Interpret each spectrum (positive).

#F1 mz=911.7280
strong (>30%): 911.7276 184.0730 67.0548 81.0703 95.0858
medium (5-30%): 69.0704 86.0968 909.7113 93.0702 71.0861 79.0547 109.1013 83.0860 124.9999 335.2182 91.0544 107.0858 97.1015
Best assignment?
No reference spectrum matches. No formula scored well. By mass alone: 109.1013 C8H13+, 107.0858 C8H11+, 97.1015 C7H13+, 95.0858 C7H11+, 93.0702 C7H9+, 91.0544 C7H7+, 86.0968 C5H12N+, 83.0860 C6H11+, 81.0703 C6H9+, 79.0547 C6H7+, 71.0861 C5H11+, 69.0704 C5H9+, 67.0548 C5H7+. Often a marker: 91.0544 (benzyl or tropylium); isomers are possible. Retention time: 4.2 min.

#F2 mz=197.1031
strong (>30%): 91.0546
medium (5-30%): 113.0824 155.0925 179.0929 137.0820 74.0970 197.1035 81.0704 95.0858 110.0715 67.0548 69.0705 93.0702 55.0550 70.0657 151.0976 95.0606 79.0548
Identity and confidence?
Ion C8H13N4O2+, likely [M+H]+ of C8H12N4O2; structure open. A better scan would help confirm this. Retention time: 4.3 min.
Peak formulas, by exact mass: 197.1035 C8H13N4O2+ (precursor); 179.0929 C8H11N4O+; 155.0925 C6H11N4O+; 151.0976 C7H11N4+; 137.0820 C6H9N4+; 113.0824 C4H9N4+; 110.0715 C5H8N3+; 95.0606 C5H7N2+; 81.0704 C6H9+; 79.0548 C6H7+; 70.0657 C4H8N+; 69.0705 C5H9+; 67.0548 C5H7+; 55.0550 C4H7+

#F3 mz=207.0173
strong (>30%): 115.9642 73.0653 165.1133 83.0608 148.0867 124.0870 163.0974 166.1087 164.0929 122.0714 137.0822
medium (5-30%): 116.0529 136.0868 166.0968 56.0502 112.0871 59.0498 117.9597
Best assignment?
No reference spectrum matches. No formula scored well. By mass alone: 83.0608 C4H7N2+, 59.0498 C3H7O+, 56.0502 C3H6N+. Retention time: 4.3 min.

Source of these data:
MS platform: Q Exactive
Run type: pooled QC
Method: C8 column, positive mode, Q Exactive
Study: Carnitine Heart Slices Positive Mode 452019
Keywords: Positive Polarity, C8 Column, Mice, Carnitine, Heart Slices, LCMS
